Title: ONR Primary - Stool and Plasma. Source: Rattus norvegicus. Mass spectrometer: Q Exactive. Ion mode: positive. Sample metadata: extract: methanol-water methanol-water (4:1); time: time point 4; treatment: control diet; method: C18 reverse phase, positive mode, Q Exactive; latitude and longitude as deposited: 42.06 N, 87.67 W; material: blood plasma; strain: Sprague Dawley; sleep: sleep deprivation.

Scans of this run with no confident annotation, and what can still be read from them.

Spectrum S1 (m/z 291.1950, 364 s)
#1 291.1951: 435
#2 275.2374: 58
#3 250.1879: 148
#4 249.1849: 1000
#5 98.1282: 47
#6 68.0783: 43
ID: Ion formula C18H27O3+; adduct and structure open. A better scan would help confirm this. Estimated probability 0.92.
Annotated peaks: 249.1849: C16H25O2+ (loss of C2H2O) | 291.1951: C18H27O3+ (precursor)

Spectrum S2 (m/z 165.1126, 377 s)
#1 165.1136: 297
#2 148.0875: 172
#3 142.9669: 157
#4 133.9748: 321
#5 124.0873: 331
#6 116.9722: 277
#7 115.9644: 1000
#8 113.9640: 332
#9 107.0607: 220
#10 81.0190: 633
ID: Best ion formula, uncertain: C8H13N4+. Much of the strong signal is not assigned to this ion.

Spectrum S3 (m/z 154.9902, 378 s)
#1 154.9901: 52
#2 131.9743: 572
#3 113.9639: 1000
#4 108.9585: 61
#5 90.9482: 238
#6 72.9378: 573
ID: Likely inorganic or metal-containing ion. Estimated probability 0.80.
